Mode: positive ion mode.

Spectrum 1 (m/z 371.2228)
strong (>30%): 89.0584 [C4H9O2+] 133.0840 [C6H13O3+] 177.1108 [C8H17O4+]
medium (5-30%): 87.0430 [C4H7O2+] 90.0625 99.0408 103.0358 175.0865 257.1196 262.0584 263.1420 265.1696 267.1757 283.8390 327.1965 353.2313 354.1651 363.1899
Interpretation: Ion formula C16H35O9+; adduct and structure open. A better scan would help confirm this. Confidence 0.95. It comes off at 150 s.

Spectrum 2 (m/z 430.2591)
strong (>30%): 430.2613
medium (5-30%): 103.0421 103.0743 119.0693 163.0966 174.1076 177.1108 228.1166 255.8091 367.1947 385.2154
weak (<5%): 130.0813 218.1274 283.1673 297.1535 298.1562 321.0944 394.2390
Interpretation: Losses from the precursor: 2 H2O to 394.2390. Low-mass fragments fit 119.0693 C5H11O3+. It comes off at 150 s.

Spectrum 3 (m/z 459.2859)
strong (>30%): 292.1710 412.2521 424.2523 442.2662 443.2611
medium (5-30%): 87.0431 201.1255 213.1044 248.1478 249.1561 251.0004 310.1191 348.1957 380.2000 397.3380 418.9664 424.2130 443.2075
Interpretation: Losses from the precursor: H2O + NH3 to 424.2523. Low-mass fragments fit 87.0431 C4H7O2+. It comes off at 153 s.

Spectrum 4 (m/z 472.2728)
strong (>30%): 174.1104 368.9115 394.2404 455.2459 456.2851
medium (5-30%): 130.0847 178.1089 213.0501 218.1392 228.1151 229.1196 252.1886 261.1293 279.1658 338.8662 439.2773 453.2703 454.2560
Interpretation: Formula candidates: C20H42NO11+ (73% of fragment height). Losses from the precursor: NH3 to 455.2459. It comes off at 154 s.

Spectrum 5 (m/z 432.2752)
strong (>30%): 415.2529 [C18H39O10+ (NH3 lost)] 432.2798 [C18H42NO10+ precursor]
medium (5-30%): 89.0594 [C4H9O2+] 133.0838 [C6H13O3+] 177.1100 [C8H17O4+] 416.2549
weak (<5%): 221.1349
Interpretation: Tentatively Nonaethylene glycol, OCCOCCOCCOCCOCCOCCOCCOCCOCCO (C18H38O10, [M+NH4]+). Confidence 0.65. It comes off at 155 s.
Structure candidates for C18H38O10 [M+NH4]+, most likely first: Nonaethylene glycol, OCCOCCOCCOCCOCCOCCOCCOCCOCCO 0.65; none of these 0.35

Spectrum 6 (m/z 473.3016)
strong (>30%): 218.1392 [C10H20NO4+] 262.1623 456.2781 [C20H42NO10+ (NH3 lost)]
medium (5-30%): 130.0859 [C6H12NO2+] 174.1130 [C8H16NO3+] 176.9767 182.0551 260.1508 [C12H22NO5+] 293.1466 306.1882 307.1874 350.2119 394.2478 438.2624 439.2662 [C19H39N2O9+ (CH6O lost)] 455.2457 457.2866 462.7076
Interpretation: Tentative composition C20H45N2O10+. Another ion of the same compound would help confirm this. Confidence 0.70. It comes off at 155 s.

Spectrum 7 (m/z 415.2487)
strong (>30%): 133.0849 [C6H13O3+] 177.1107 [C8H17O4+] 415.2499 [C18H39O10+ precursor]
medium (5-30%): 89.0590 [C4H9O2+] 283.1738 [C12H27O7+] 337.1658
weak (<5%): 87.0404 131.0707 [C6H11O3+] 133.1117 176.0978 178.1187 187.1429 215.1612 221.1257 235.1314 265.2251 327.1801 [C17H27O6+ (CH12O4 lost)] 354.1389
Interpretation: [M+H]+ of C18H38O10, probably Nonaethylene glycol, OCCOCCOCCOCCOCCOCCOCCOCCOCCO. A better scan would help confirm this. Confidence 0.74. It comes off at 157 s.
Structure candidates for C18H38O10 [M+H]+, most likely first: Nonaethylene glycol, OCCOCCOCCOCCOCCOCCOCCOCCOCCO 0.74; OCCOCCOCCOCC(COCCO)COCCOCCOCCO 0.06; none of these 0.20

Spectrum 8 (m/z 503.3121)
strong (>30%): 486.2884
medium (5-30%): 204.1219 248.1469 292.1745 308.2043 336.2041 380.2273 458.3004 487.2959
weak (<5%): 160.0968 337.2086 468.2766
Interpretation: Tentative composition C22H47O12+. A better scan would help confirm this. It comes off at 158 s.

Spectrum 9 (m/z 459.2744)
strong (>30%): 89.0605 [C4H9O2+] 133.0866 [C6H13O3+] 177.1107 [C8H17O4+]
medium (5-30%): 131.0694 [C6H11O3+] 134.0901 175.0974 [C8H15O4+] 221.1374 [C10H21O5+] 239.1110 [C9H19O7+] 265.1211 265.1626 [C12H25O6+] 283.1784 309.1933 [C14H29O7+] 353.2198 [C16H33O8+] 371.2299 [C16H35O9+ (C4H8O2 lost)] 415.2521 [C18H39O10+ (C2H4O lost)] 416.2525 442.2693 443.2559
Interpretation: [M+H]+ of C20H42O11, probably decaethylene glycol, OCCOCCOCCOCCOCCOCCOCCOCCOCCOCCO. A better scan would help confirm this. Confidence 0.75. It comes off at 162 s.
Structure candidates for C20H42O11 [M+H]+, most likely first: decaethylene glycol, OCCOCCOCCOCCOCCOCCOCCOCCOCCOCCO 0.75; none of these 0.25

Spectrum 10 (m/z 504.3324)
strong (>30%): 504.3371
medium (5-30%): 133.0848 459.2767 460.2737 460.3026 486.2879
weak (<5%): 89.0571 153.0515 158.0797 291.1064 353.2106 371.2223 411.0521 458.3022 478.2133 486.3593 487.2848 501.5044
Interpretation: Losses from the precursor: C2H7N to 459.2767. It comes off at 163 s.

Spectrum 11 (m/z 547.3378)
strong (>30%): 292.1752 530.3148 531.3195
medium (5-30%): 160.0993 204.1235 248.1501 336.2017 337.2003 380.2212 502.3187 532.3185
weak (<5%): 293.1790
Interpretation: Tentative composition C24H51O13+. A better scan would help confirm this. It comes off at 164 s.

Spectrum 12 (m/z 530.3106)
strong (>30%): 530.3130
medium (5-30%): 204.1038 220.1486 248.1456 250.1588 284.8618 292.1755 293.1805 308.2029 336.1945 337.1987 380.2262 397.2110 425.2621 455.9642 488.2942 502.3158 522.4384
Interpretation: Losses from the precursor: CO to 502.3158. It comes off at 164 s.

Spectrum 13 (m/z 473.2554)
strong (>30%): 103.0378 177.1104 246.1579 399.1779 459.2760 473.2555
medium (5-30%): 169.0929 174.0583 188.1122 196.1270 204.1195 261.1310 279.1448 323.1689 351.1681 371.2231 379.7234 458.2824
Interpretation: Tentative composition C20H41O12+. A better scan would help confirm this. Some main peaks are unassigned, so the spectrum may be mixed. It comes off at 165 s.

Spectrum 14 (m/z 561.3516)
strong (>30%): 262.1631 [C12H24NO5+] 306.1886 [C14H28NO6+] 350.2189 544.3333 [C24H50NO12+ (NH3 lost)] 545.3419
medium (5-30%): 85.0309 167.1030 [C5H15N2O4+] 247.1485 [C19H19+] 256.1033 [C8H18NO8+] 309.2008 [C13H29N2O6+] 361.9233 394.2385 438.2672 502.3188 [C22H48NO11+ (C2H5NO lost)] 525.2285 542.9673 546.3380 561.3445
Interpretation: Tentative composition C24H53N2O12+. A better scan would help confirm this. Confidence 0.66. It comes off at 168 s.

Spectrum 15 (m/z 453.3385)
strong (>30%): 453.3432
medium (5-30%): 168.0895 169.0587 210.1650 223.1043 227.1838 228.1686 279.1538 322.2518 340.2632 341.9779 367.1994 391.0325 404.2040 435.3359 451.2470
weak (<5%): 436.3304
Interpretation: Tentative composition C24H45N4O4+. A better scan would help confirm this. It comes off at 168 s.

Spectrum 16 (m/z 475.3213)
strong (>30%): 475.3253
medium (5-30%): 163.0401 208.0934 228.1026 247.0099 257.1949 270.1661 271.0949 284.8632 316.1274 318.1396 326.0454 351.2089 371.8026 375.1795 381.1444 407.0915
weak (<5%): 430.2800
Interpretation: Tentative composition C24H44N4NaO4+. Another ion of the same compound would help confirm this. It comes off at 168 s.

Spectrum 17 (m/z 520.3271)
strong (>30%): 503.3039 [C22H47O12+ (NH3 lost)] 520.3311 [C22H50NO12+ precursor]
medium (5-30%): 89.0599 [C4H9O2+] 133.0845 [C6H13O3+] 177.1095 504.3030 [C21H46NO12+ (CH4 lost)]
weak (<5%): 221.1351 309.1888 505.3080
Interpretation: Tentative composition C22H50NO12+. Another ion of the same compound would help confirm this. Confidence 0.84. It comes off at 169 s.

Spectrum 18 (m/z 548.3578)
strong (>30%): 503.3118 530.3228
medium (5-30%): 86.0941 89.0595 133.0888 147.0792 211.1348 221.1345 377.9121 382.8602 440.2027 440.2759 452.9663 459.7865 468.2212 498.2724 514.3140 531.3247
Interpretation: Tentative composition C24H54NO12+. A better scan would help confirm this. It comes off at 169 s.

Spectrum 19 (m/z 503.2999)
strong (>30%): 133.0860 [C6H13O3+] 177.1116 [C8H17O4+] 503.3032 [C22H47O12+ precursor]
medium (5-30%): 89.0596 [C4H9O2+] 166.0865 221.1352 224.8768 265.1667 [C12H25O6+] 278.8421 301.1317 327.2098 357.1678 382.2036 420.2165 428.9061 466.1762 483.2555 487.2956
Interpretation: [M+H]+ of C22H46O12, probably undecaethylene glycol, OCCOCCOCCOCCOCCOCCOCCOCCOCCOCCOCCO. A better scan would help confirm this. Confidence 0.77. It comes off at 169 s.
Structure candidates for C22H46O12 [M+H]+, most likely first: undecaethylene glycol, OCCOCCOCCOCCOCCOCCOCCOCCOCCOCCOCCO 0.77; none of these 0.23

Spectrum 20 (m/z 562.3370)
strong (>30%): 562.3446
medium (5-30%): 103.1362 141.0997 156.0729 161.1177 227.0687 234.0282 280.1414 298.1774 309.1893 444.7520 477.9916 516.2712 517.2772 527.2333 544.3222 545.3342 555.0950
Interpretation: Losses from the precursor: H2O to 544.3222, C2H7N to 517.2772. It comes off at 171 s.

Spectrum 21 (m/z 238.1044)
strong (>30%): 120.0801 [C8H10N+] 192.1018 [C11H14NO2+ (CH2O2 lost)]
medium (5-30%): 103.0623 149.0571 166.0847 [C9H12NO2+ (C3H4O2 lost)] 167.0892 193.1064 220.0967 [C12H14NO3+ (H2O lost)] 221.0598 221.0916 238.1047 [C12H16NO4+ precursor]
weak (<5%): 203.1033
Interpretation: [M+H]+ of C12H15NO4; a weak lead is N-lactoyl-phenylalanine, CC(O)C(=O)NC(Cc1ccccc1)C(=O)O or something close to it. Confidence 0.62. It comes off at 171 s.
Structure candidates for C12H15NO4 [M+H]+, most likely first: N-lactoyl-phenylalanine, CC(O)C(=O)NC(Cc1ccccc1)C(=O)O 0.31; 3-hydroxypropionyl phenylalanine, O=C(CCO)NC(Cc1ccccc1)C(=O)O 0.06; none of these 0.63

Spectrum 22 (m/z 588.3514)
strong (>30%): 262.1591 [C19H20N+] 306.1903 [C14H28NO6+] 350.2119 394.2372 439.2697 [C24H39O7+] 588.3572 [C26H54NO13+ precursor]
medium (5-30%): 133.0865 [C6H13O3+] 201.1163 208.1521 [C9H22NO4+] 218.1407 [C10H20NO4+] 311.2383 [C22H31O+] 351.2176 394.3033 424.2426 457.9796 547.3273 [C24H51O13+ (C2H3N lost)] 585.2835 586.2832
Interpretation: Tentative composition C26H54NO13+. Another ion of the same compound would help confirm this. Confidence 0.56. It comes off at 172 s.

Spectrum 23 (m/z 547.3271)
strong (>30%): 133.0839 [C6H13O3+] 177.1107 [C8H17O4+] 547.3304 [C24H51O13+ precursor]
medium (5-30%): 87.0417 89.0605 [C4H9O2+] 221.1387 [C10H21O5+] 265.1674 [C12H25O6+] 309.1906 [C14H29O7+] 338.2178 529.3075
weak (<5%): 86.0979 131.0715 [C6H11O3+] 136.0719 177.1810 178.1187 292.0481 353.2168 [C16H33O8+] 538.5082
Interpretation: Tentatively dodecaethylene glycol, OCCOCCOCCOCCOCCOCCOCCOCCOCCOCCOCCOCCO (C24H50O13, [M+H]+). A better scan would help confirm this. Confidence 0.55. It comes off at 173 s.
Structure candidates for C24H50O13 [M+H]+, most likely first: dodecaethylene glycol, OCCOCCOCCOCCOCCOCCOCCOCCOCCOCCOCCOCCO 0.55; OCCOCCOCCOCCOCCOCCCCOCCOCCOCCOCCOCCOO 0.09; COC(COCCOCCOCCOCCOCCOCCOCCOCCOCCOCCO)OC 0.03; none of these 0.33

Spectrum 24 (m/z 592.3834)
strong (>30%): 592.3904 [C26H58NO13+ precursor]
medium (5-30%): 133.0853 [C6H13O3+] 547.3339 [C24H51O13+ (C2H7N lost)] 548.3298 [C23H50NO13+ (C3H8 lost)]
weak (<5%): 88.0482 89.0557 177.1144 220.1485 240.1474 244.0532 248.1551 353.0675 396.2500 482.2957 485.3032 550.7416 574.3398 575.3434
Interpretation: Tentative composition C26H58NO13+. A better scan would help confirm this. Confidence 0.74. It comes off at 173 s.

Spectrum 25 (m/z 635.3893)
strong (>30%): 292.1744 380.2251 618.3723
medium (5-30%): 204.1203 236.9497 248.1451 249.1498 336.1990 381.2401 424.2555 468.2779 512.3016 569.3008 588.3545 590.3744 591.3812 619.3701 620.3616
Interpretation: Tentative composition C28H59O15+. A better scan would help confirm this. It comes off at 174 s.

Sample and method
MS platform: maXis
Study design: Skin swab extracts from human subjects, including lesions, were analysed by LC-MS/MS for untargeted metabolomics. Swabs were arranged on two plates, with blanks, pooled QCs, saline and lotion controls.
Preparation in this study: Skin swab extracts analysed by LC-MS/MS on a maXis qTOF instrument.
This injection: run type: pooled QC
Project: skin swabs
Repository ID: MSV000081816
